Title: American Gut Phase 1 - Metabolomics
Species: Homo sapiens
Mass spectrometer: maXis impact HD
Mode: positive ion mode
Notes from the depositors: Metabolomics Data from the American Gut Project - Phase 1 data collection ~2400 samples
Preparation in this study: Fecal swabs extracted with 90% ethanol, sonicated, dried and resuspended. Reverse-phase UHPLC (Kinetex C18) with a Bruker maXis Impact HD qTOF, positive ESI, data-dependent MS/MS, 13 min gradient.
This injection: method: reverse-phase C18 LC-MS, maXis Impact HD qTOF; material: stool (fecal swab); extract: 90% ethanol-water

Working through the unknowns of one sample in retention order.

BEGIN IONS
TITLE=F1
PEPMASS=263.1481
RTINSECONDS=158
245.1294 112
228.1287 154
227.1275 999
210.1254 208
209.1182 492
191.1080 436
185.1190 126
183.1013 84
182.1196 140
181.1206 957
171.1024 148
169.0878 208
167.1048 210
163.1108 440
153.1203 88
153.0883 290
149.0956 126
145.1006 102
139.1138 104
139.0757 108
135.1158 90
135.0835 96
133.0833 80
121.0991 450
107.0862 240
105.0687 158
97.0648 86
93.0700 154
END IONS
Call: The ion is C12H23O6+. A better scan would help confirm this.

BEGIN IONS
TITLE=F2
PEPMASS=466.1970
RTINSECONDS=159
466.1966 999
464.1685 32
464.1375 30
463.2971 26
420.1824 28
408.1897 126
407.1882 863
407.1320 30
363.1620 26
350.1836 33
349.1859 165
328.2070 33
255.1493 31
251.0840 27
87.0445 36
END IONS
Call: Ion formula probably C18H34NaO12+. The selected precursor is its M+1 isotope peak. Confidence 0.54.

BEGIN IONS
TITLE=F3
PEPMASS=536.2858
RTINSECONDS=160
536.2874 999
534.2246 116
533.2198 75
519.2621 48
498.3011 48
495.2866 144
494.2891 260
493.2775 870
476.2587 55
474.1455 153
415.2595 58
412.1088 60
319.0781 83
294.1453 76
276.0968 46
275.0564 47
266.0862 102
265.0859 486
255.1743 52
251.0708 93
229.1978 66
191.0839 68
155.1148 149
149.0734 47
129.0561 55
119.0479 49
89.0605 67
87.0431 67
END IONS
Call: Precursor loses HNCO to 493.2775. By mass alone: 87.0431 C4H7O2+.

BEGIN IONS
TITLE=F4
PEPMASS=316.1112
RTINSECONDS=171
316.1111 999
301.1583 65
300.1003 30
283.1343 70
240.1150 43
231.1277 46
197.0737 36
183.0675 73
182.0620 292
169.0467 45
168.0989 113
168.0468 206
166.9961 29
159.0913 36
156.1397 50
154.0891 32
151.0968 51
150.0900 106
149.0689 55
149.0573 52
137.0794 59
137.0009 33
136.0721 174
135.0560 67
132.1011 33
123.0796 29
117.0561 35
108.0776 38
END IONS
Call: Ion formula probably C16H18N3O2S+.

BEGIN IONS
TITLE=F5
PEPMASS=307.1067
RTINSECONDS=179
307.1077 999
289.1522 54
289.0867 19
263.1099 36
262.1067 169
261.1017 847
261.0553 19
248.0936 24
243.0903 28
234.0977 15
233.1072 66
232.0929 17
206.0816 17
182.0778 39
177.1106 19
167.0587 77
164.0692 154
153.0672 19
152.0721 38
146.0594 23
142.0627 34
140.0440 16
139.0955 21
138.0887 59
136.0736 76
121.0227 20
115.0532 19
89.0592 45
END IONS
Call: Ion C18H15N2O3+, likely [M+H]+ of C18H14N2O3; structure open. Confidence 0.74.
Peaks: 164.0692: C9H10NO2+ (loss of C9H5NO); 167.0587: C11H7N2+ (loss of C7H8O3); 233.1072: C16H13N2+ (loss of C2H2O3); 261.1017: C17H13N2O+ (loss of CH2O2); 307.1077: C18H15N2O3+ (precursor)
Possible structures for C18H14N2O3 [M+H]+ (probability): O=c1c2c(cc3n1Cc1cc4ccccc4nc1-3)CC(O)OC2 0.06; CC(C(=O)O)c1c2ccccc2n2c1[nH]c(=O)c1ccccc12 (in silico) 0.04; something else 0.90

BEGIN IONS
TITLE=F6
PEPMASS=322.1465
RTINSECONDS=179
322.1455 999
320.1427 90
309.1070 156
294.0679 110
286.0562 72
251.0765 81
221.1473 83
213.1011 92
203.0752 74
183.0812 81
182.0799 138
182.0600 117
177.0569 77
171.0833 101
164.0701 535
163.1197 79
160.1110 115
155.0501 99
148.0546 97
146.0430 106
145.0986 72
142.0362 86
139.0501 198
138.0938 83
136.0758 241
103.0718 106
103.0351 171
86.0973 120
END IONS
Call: By mass alone: 160.1110 C11H14N+, 136.0758 C8H10NO+. Commonly read as 136.0758 (tyrosine immonium), though other structures fit.

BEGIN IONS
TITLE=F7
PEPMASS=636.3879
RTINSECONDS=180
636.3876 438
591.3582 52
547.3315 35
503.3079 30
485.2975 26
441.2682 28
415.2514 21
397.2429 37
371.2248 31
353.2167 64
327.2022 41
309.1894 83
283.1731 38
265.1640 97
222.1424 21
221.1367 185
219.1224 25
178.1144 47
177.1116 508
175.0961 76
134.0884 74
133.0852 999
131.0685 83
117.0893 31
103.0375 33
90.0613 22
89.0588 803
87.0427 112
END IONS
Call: By mass alone: 133.0852 C6H13O3+, 89.0588 C4H9O2+. Commonly read as 133.0852 (polyethylene glycol unit), 89.0588 (polyethylene glycol unit), though other structures fit.

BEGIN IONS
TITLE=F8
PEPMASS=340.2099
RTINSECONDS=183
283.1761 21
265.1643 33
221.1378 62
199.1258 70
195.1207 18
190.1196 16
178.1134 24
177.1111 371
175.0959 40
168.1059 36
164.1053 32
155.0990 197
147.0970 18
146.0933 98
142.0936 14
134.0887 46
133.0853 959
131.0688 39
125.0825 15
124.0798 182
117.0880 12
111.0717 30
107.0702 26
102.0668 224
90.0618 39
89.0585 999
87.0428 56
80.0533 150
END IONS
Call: Tentative formulas, best first: C18H30NO5+ (score 0.29, explains 65%). By mass alone: 133.0853 C6H13O3+, 89.0585 C4H9O2+, 87.0428 C4H7O2+. Commonly read as 133.0853 (polyethylene glycol unit), 89.0585 (polyethylene glycol unit), though other structures fit.

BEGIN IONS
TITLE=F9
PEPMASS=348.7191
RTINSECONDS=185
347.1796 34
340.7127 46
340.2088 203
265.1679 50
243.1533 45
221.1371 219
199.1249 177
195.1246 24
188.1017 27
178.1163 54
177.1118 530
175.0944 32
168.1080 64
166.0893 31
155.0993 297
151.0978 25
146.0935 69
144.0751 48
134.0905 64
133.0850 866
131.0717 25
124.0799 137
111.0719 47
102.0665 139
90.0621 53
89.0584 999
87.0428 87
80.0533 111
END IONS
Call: By mass alone: 89.0584 C4H9O2+, 87.0428 C4H7O2+. Commonly read as 89.0584 (polyethylene glycol unit), though other structures fit.

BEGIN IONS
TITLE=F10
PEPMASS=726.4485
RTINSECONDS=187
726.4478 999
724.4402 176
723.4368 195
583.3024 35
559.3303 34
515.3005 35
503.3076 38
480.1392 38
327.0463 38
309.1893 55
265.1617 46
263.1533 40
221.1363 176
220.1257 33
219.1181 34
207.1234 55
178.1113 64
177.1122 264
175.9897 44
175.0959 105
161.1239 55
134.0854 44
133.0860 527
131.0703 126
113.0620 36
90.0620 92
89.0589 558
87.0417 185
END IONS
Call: Ion formula probably C31H68NO17+. A better scan would help confirm this. Confidence 0.72.
Peaks: 89.0589: C4H9O2+; 131.0703: C6H11O3+; 133.0860: C6H13O3+; 175.0959: C8H15O4+; 177.1122: C8H17O4+; 221.1363: C10H21O5+; 309.1893: C14H29O7+; 726.4478: C31H68NO17+ (precursor)

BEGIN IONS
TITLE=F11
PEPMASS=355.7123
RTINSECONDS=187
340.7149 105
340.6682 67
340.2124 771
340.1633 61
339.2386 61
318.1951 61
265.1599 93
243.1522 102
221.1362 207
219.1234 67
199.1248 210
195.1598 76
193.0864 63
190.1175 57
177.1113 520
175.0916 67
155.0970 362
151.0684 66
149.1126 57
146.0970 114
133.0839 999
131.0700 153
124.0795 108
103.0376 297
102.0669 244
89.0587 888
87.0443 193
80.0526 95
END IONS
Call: By mass alone: 131.0700 C6H11O3+, 103.0376 C4H7O3+, 89.0587 C4H9O2+, 87.0443 C4H7O2+. Commonly read as 89.0587 (polyethylene glycol unit), though other structures fit.

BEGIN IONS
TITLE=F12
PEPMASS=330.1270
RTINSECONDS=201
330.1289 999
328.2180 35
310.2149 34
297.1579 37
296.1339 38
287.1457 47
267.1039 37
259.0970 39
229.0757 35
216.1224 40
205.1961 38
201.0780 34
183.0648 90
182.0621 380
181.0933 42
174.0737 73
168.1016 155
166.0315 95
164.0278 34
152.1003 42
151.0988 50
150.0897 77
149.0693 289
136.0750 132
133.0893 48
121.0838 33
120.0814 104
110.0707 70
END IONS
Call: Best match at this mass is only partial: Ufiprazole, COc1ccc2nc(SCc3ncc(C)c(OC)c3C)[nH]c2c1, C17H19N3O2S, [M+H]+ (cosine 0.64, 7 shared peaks). By mass alone: 136.0750 C8H10NO+, 110.0707 C5H8N3+. Commonly read as 136.0750 (tyrosine immonium), 110.0707 (histidine immonium), though other structures fit.

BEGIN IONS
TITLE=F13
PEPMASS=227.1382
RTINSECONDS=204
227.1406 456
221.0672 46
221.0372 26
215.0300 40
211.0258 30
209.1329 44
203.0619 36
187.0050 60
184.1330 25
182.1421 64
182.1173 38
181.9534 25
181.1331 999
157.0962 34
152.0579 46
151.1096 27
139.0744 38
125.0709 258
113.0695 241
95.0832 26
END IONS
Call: Ion C11H19N2O3+, likely [M+H]+ of C11H18N2O3; structure open. Confidence 0.89.
Peaks: 113.0695: C5H9N2O+ (loss of C6H10O2); 125.0709: C6H9N2O+ (loss of C5H10O2); 181.1331: C10H17N2O+ (loss of CH2O2)

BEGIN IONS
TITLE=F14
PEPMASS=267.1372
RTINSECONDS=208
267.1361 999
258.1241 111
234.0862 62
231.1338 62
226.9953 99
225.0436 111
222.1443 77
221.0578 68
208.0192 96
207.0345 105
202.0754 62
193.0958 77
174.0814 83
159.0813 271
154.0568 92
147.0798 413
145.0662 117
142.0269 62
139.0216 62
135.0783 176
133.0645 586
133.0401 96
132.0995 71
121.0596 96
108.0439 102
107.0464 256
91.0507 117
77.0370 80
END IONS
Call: The ion is C18H19O2+.

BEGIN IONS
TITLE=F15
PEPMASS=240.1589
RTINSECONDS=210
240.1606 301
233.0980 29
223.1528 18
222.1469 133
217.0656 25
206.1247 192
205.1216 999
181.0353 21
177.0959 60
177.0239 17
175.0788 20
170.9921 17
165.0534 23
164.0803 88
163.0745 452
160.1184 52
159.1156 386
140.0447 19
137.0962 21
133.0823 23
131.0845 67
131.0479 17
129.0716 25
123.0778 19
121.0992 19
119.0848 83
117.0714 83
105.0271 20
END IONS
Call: [M+NH4]+ of C13H18O3, probably 2-Hydroxyibuprofen, CC(C(=O)O)c1ccc(CC(C)(C)O)cc1. Class: Phenylpropanoic acids. Confidence 0.80.
Peaks: 119.0848: C9H11+ (loss of C4H11NO3); 131.0845: C10H11+ (loss of C3H11NO3); 159.1156: C12H15+ (loss of CH7NO3); 163.0745: C10H11O2+ (*Cc1ccc(C(C)C(=O)O)cc1); 205.1216: C13H17O2+ (loss of H2O + NH3); 222.1469: C13H20NO2+ (loss of H2O); 240.1606: C13H22NO3+ (precursor)
Possible structures for C13H18O3 [M+NH4]+ (probability): 2-Hydroxyibuprofen, CC(C(=O)O)c1ccc(CC(C)(C)O)cc1 0.80; something else 0.20

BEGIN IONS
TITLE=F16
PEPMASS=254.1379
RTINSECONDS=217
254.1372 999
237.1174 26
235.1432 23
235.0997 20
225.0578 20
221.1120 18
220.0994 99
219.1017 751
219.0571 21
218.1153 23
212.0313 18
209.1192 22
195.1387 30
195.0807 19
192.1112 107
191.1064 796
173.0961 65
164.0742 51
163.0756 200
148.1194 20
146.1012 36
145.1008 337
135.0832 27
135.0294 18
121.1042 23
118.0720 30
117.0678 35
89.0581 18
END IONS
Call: Ion formula probably C13H20NO4+. A better scan would help confirm this.

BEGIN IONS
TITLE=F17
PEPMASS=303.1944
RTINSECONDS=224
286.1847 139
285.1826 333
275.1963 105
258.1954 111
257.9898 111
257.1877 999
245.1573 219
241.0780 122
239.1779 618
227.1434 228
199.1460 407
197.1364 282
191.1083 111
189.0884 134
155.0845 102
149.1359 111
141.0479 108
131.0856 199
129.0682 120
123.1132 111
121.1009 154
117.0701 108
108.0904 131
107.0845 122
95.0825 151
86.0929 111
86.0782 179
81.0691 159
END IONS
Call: Precursor loses H2O to 285.1826, CH2O2 to 257.1877, CH2O2 + H2O to 239.1779. By mass alone: 155.0845 C12H11+, 131.0856 C10H11+, 121.1009 C9H13+, 117.0701 C9H9+, 107.0845 C8H11+, 81.0691 C6H9+.

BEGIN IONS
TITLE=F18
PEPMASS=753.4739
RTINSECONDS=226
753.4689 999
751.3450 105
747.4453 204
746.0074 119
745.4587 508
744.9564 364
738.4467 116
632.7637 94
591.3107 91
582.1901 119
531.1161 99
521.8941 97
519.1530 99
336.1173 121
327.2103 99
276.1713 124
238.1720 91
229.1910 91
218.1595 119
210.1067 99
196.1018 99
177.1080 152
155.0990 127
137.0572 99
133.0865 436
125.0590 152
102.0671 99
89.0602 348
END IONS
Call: Ion formula probably C36H74KO13+. A better scan would help confirm this.

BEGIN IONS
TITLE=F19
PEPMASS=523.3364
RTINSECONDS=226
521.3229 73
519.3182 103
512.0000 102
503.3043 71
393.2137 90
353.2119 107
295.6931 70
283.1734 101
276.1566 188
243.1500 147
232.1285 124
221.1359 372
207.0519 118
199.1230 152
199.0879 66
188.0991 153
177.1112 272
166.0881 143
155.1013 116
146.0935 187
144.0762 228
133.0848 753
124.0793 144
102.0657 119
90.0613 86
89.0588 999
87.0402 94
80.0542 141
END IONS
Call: By mass alone: 102.0657 C3H8N3O+, 89.0588 C4H9O2+. Commonly read as 89.0588 (polyethylene glycol unit), though other structures fit.
